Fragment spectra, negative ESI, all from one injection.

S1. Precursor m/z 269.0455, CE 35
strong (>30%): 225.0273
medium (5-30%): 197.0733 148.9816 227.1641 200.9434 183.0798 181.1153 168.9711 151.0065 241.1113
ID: Best ion formula, uncertain: C15H9O5-. Much of the strong signal is not assigned to this ion. Observed at 105.2 min.

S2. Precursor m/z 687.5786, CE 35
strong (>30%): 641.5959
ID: Likely inorganic or metal-containing ion. This scan alone may not settle the call. Observed at 104.1 min.

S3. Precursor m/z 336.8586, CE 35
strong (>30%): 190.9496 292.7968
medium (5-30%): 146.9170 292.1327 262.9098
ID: Likely inorganic or metal-containing ion. Observed at 105.3 min.

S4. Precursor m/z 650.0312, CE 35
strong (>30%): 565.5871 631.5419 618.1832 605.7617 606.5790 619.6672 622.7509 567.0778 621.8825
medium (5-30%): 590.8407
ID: Likely inorganic or metal-containing ion. The spectrum may be mixed. Observed at 105.5 min.

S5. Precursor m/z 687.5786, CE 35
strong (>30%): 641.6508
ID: Likely inorganic or metal-containing ion. Observed at 104.7 min.

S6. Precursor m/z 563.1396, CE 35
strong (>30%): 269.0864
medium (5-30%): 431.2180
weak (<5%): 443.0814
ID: Best ion formula, uncertain: C26H27O14-. Observed at 105.3 min.

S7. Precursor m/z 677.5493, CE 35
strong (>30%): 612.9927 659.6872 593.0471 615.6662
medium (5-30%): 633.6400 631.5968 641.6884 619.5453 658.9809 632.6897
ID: Likely inorganic or metal-containing ion. Observed at 104.7 min.

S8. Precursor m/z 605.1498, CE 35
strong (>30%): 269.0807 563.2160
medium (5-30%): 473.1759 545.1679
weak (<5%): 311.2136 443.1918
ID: Best ion formula, uncertain: C28H29O15-. This scan alone may not settle the call. Observed at 105.2 min.

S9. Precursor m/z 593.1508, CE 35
strong (>30%): 299.1295 [C18H19O4-]
medium (5-30%): 284.0526 [C12H12O8-•] 341.1648
ID: Tentatively kaempferol-3-O-rutinoside, CC1OC(OCC2OC(Oc3c(-c4ccc(O)cc4)oc4cc(O)cc(O)c4c3=O)C(O)C(O)C2O)C(O)C(O)C1O or a related isomer (C27H30O15, [M-H]-). This scan alone may not settle the call. Observed at 105.2 min.

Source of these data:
Listed for the study as a whole: Petroselinum crispum, blank sample
MS platform: LTQ-FT (Thermo Fisher Scientific)
Sample: organism: Petroselinum crispum; treatment: greenhouse grown; cultivar: Paramount
Dataset: LC-MS analysis of parsley
